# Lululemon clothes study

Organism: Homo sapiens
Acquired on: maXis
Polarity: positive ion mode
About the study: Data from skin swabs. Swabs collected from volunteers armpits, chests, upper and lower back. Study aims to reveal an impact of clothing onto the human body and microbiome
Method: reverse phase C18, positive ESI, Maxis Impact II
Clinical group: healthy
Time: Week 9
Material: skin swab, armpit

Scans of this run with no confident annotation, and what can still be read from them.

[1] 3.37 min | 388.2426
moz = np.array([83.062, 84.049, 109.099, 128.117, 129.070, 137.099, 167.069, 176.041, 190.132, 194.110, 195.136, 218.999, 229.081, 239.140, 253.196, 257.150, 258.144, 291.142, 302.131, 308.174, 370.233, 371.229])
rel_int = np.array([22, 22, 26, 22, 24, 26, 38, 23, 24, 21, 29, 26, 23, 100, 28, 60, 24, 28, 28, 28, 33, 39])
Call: C18H34N3O6+; most likely C18H33N3O6 as [M+H]+. No structure assigned. A better scan would help confirm this. Estimated probability 0.89.
Annotated peaks: 370.233 = C18H32N3O5+ (loss of H2O); 302.131 = C12H20N3O6+ (loss of C6H14); 258.144 = C11H20N3O4+ (loss of C7H14O2); 257.150 = C12H21N2O4+ (loss of C6H13NO2); 239.140 = C12H19N2O3+ (loss of C6H15NO3); 229.081 = C9H13N2O5+ (loss of C9H21NO); 129.070 = C10H9+; 128.117 = C6H14N3+

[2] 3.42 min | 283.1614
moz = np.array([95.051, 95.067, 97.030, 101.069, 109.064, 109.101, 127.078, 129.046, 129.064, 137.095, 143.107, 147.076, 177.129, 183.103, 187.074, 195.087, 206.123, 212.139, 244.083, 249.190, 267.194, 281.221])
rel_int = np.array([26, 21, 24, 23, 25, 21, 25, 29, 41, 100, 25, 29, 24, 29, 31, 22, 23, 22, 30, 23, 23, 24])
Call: Low-mass fragments fit 101.069 C4H9N2O+.

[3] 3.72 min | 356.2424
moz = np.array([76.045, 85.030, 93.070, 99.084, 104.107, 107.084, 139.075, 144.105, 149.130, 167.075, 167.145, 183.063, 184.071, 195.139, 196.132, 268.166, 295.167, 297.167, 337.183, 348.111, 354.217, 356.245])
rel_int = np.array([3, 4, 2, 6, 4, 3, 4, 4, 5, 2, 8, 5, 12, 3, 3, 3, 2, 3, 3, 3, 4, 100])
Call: Losses from the precursor: C3H9N to 297.167. Low-mass fragments fit 104.107 C5H14NO+, 85.030 C4H5O2+.

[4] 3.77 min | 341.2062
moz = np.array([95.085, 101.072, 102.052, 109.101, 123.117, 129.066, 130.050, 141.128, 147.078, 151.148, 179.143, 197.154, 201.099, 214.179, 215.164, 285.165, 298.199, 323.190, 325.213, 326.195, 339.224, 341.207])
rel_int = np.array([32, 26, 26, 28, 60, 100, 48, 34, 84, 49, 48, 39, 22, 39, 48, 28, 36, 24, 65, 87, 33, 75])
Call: Losses from the precursor: HNCO to 298.199. Low-mass fragments fit 101.072 C4H9N2O+. Formula candidates: C17H29N2O5+ (score 0.19, explains 84%).

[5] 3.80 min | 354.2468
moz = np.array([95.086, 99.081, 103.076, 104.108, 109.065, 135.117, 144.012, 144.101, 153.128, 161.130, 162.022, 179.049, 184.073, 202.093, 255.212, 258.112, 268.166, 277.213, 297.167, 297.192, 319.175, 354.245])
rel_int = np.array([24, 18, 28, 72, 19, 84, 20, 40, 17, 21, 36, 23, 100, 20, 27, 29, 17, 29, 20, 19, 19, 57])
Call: Low-mass fragments fit 104.108 C5H14NO+.

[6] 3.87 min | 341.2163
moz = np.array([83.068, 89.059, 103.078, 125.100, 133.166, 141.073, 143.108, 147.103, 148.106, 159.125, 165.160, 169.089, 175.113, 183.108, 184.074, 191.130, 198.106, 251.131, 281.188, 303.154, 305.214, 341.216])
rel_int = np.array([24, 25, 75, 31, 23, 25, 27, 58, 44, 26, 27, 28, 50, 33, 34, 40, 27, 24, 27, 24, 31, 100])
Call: Low-mass fragments fit 89.059 C4H9O2+.

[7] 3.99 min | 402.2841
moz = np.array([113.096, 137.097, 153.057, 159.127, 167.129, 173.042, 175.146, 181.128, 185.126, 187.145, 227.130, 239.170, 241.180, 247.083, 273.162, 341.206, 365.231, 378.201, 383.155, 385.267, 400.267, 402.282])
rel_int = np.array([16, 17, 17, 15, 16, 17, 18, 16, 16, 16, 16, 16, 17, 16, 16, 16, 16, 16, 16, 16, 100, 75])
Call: Tentative composition C21H40NO6+. This ion alone may not settle the call.

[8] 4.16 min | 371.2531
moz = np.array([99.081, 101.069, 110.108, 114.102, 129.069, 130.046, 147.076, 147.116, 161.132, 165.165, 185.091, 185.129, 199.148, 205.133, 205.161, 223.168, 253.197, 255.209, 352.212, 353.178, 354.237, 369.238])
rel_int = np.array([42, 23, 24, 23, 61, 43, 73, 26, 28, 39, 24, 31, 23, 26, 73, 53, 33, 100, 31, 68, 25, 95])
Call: Low-mass fragments fit 165.165 C12H21+.

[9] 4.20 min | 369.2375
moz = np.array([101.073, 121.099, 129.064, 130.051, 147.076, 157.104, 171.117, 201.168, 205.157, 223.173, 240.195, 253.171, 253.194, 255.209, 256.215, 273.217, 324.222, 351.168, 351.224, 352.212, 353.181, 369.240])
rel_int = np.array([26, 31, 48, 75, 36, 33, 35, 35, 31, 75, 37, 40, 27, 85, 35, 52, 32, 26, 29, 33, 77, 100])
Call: Tentative composition C19H33N2O5+. Estimated probability 0.82.
Annotated peaks: 369.240 = C19H33N2O5+ (precursor); 352.212 = C19H30NO5+ (loss of NH3); 273.217 = C14H29N2O3+ (loss of C5H4O2); 255.209 = C14H27N2O2+ (loss of C5H6O3); 253.194 = C14H25N2O2+ (loss of C5H8O3); 253.171 = C17H21N2+ (loss of C2H12O5); 240.195 = C14H26NO2+ (loss of C5H7NO3); 171.117 = C13H15+ (loss of C6H18N2O5); 147.076 = C5H11N2O3+; 130.051 = C5H8NO3+; 129.064 = C5H9N2O2+; 121.099 = C4H13N2O2+

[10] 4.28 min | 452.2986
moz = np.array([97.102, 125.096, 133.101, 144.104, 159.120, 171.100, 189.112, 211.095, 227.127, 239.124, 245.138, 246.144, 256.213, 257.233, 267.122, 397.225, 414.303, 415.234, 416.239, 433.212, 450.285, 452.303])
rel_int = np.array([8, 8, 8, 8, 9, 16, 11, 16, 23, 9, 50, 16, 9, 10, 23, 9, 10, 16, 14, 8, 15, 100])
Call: Low-mass fragments fit 144.104 C7H14NO2+, 97.102 C7H13+.

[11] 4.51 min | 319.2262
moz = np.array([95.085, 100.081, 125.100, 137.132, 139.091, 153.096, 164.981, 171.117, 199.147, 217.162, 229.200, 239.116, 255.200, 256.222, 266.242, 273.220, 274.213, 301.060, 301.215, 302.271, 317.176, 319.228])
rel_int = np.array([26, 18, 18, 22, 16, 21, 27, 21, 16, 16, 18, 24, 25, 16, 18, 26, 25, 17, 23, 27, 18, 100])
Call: The ion is C20H31O3+. Much of the strong signal is not assigned to this ion.

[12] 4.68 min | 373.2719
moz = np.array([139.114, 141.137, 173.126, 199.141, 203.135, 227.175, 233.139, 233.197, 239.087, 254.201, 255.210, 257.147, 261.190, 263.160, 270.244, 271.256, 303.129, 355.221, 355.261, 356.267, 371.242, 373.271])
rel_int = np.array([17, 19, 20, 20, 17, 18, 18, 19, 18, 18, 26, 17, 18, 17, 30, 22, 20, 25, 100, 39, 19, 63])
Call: Tentative composition C24H37O3+. A better scan would help confirm this. Much of the strong signal is not assigned to this ion.

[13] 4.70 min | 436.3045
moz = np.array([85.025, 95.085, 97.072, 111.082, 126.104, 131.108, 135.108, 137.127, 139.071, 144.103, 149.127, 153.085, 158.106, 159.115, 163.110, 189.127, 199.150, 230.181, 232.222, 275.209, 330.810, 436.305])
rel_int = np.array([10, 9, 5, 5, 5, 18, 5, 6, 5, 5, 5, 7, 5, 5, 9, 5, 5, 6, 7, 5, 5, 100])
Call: Tentative composition C25H42NO5+.

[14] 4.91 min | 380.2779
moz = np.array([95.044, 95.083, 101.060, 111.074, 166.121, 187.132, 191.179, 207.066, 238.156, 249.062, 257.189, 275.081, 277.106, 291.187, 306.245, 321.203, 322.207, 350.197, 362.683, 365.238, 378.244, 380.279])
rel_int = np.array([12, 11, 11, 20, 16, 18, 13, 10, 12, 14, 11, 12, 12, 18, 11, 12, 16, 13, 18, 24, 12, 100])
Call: Tentative composition C22H38NO4+. A better scan would help confirm this.

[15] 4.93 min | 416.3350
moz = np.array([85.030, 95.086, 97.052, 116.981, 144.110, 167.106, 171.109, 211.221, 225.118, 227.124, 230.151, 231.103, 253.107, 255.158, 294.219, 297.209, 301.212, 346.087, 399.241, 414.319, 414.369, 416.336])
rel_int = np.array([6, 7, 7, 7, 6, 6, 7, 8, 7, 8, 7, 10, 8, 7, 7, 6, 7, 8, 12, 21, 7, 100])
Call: Low-mass fragments fit 85.030 C4H5O2+.

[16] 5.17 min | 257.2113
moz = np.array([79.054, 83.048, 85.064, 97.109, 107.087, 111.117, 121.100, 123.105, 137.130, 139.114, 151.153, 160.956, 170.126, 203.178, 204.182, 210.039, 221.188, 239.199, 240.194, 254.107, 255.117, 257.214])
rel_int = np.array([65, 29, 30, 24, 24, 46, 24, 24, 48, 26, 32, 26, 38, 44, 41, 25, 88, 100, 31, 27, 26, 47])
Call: Tentative composition C15H29O3+. Much of the strong signal is not assigned to this ion.

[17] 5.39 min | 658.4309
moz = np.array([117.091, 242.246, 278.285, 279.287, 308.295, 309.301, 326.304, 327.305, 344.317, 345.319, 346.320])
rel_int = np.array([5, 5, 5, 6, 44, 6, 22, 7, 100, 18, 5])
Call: Formula candidates: C38H60NO8+ (score 0.20, explains 83%).

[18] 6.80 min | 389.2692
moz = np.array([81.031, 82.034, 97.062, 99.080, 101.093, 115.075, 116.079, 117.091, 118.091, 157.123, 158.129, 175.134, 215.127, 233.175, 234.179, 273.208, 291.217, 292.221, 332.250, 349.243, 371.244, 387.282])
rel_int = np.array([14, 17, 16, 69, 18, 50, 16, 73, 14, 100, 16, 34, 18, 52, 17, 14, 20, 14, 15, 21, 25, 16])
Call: No annotation.

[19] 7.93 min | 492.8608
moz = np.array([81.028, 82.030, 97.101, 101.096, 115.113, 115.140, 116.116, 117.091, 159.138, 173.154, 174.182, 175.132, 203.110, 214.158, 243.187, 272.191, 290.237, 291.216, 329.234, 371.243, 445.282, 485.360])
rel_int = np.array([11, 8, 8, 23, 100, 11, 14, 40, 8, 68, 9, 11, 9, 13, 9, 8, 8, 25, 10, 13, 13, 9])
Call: Low-mass fragments fit 97.101 C7H13+, 82.030 C4H4NO+.
